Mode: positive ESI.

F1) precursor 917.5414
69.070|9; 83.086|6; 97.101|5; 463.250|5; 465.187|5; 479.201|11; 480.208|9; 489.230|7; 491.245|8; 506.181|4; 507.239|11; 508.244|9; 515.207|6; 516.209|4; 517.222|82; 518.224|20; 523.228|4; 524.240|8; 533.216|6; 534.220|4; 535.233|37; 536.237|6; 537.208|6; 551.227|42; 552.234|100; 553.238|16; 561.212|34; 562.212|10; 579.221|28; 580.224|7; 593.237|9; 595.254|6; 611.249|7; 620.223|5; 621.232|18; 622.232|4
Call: By mass alone: 97.101 C7H13+, 83.086 C6H11+, 69.070 C5H9+. tR 49 s.

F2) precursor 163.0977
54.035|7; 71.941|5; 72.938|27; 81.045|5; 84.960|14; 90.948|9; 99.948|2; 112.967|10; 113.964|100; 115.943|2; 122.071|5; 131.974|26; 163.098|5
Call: By mass alone: 122.071 C6H8N3+, 81.045 C4H5N2+, 54.035 C3H4N+. tR 50 s.

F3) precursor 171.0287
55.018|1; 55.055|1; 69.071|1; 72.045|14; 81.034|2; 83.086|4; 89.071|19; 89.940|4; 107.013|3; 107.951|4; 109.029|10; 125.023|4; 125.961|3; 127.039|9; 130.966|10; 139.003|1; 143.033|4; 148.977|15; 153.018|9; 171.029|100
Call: By mass alone: 127.039 C6H7O3+, 125.023 C6H5O3+, 109.029 C6H5O2+, 81.034 C5H5O+. tR 74 s.

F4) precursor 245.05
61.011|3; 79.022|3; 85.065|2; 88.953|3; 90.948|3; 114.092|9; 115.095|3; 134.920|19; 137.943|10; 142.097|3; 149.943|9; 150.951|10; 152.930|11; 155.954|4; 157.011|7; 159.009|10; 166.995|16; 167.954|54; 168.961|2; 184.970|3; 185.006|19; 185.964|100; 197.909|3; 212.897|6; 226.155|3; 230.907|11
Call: Reads as inorganic or metal-containing ion. tR 78 s.

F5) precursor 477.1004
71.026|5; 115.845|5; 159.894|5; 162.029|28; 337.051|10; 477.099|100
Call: Unknown. tR 81 s.

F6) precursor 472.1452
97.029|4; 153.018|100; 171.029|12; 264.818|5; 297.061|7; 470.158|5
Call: Unassigned. tR 82 s.

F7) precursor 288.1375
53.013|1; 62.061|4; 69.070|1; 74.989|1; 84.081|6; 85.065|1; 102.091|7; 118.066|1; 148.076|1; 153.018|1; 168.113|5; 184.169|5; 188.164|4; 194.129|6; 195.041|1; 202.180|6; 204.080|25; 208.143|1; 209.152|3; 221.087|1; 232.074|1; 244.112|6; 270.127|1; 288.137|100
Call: By mass alone: 102.091 C5H12NO+, 84.081 C5H10N+, 62.061 C2H8NO+. Often a marker: 84.081 (lysine or pipecolate immonium); isomers are possible. tR 92 s.

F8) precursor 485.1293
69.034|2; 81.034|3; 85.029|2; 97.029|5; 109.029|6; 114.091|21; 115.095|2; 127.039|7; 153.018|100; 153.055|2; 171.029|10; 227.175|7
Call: By mass alone: 127.039 C6H7O3+, 114.091 C6H12NO+, 109.029 C6H5O2+, 97.029 C5H5O2+. tR 96 s.

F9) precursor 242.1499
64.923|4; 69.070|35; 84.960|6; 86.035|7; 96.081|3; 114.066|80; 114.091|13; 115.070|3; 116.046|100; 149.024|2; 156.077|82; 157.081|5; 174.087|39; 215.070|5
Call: By mass alone: 174.087 C6H12N3O3+, 156.077 C6H10N3O2+, 114.091 C6H12NO+, 114.066 C4H8N3O+, 69.070 C5H9+. tR 97 s.

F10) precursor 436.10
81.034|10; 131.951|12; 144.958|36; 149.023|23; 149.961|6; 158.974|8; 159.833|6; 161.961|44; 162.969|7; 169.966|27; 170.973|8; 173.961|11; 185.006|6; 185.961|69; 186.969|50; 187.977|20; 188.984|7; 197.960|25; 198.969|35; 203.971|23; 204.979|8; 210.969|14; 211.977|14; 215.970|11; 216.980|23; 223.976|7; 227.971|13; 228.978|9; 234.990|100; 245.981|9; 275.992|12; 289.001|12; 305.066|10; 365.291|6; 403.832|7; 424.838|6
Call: By mass alone: 81.034 C5H5O+. tR 100 s.

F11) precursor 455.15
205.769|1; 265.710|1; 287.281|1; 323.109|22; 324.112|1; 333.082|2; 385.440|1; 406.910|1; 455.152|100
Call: Not annotated. tR 101 s.

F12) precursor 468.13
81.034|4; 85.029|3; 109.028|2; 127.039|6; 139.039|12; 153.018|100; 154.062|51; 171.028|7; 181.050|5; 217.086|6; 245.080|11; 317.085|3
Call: By mass alone: 127.039 C6H7O3+. tR 105 s.

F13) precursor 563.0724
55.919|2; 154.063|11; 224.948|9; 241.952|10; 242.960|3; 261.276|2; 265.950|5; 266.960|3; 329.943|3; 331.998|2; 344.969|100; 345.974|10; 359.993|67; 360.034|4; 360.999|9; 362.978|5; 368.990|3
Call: Reads as inorganic or metal-containing ion. tR 105 s.

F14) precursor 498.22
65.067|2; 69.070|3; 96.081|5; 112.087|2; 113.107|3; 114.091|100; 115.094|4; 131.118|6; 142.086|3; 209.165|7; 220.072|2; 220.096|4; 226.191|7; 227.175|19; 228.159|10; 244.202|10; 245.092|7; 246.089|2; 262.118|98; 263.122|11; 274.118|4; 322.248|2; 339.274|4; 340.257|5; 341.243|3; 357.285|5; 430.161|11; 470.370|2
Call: By mass alone: 131.118 C6H15N2O+, 114.091 C6H12NO+, 96.081 C6H10N+. tR 109 s.

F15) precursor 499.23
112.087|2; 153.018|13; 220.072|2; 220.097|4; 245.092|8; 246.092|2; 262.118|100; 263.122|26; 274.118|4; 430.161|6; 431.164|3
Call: Unassigned. tR 114 s.

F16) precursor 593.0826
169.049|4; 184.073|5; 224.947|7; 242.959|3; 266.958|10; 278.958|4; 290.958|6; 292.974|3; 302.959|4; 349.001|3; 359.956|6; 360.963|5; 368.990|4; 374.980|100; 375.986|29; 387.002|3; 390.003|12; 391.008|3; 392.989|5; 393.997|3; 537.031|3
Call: Reads as inorganic or metal-containing ion. tR 115 s.

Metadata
Source: Euphorbiaceae
MS platform: Q-Exactive Plus
Preparation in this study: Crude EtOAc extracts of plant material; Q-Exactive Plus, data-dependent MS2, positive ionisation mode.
This injection: method: Q-Exactive Plus, ddMS2, positive mode; material: plant crude extract; extract: ethyl acetate; setting: New Caledonia
Study: New Caledonian Euphorbiaceae part1
Tags: euphorbiaceae, new-caledonia
Accession: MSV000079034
